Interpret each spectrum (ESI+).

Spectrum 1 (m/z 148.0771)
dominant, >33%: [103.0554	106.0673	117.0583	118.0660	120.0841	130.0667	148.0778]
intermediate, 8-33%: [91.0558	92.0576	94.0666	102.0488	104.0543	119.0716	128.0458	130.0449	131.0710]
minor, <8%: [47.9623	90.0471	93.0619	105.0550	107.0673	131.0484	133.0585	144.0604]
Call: Mass differences fit H2O to 130.0667, CH2O to 118.0660, C2H2O to 106.0673, CH3NO to 103.0554. By mass alone: 118.0660 C8H8N+. No confident formula. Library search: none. tR 234 s.

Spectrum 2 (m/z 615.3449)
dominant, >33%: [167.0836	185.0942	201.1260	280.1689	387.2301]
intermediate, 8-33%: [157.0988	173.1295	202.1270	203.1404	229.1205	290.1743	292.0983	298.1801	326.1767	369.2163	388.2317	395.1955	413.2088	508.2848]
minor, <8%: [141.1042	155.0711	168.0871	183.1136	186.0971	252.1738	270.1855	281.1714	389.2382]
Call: Best ion formula, uncertain: C33H52NaO9+. Another ion of the same compound would help confirm this. tR 241 s.
Assigned peaks: m/z 155.0711 C8H11O3+; m/z 203.1404 C12H20NaO+

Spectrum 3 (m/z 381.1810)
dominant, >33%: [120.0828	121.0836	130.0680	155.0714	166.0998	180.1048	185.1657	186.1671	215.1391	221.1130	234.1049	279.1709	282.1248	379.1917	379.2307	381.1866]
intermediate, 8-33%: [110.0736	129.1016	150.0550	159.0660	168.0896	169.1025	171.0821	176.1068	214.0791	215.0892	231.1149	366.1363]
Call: Best ion formula, uncertain: C22H25N2O4+. tR 241 s.

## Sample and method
The study covers: Homo sapiens, Rattus norvegicus
MS platform: maXis
Preparation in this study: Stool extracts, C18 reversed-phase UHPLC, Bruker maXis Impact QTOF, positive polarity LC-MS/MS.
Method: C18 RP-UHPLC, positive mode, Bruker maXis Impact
Material: stool
Dataset: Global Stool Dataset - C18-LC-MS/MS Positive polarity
Tags: Stool
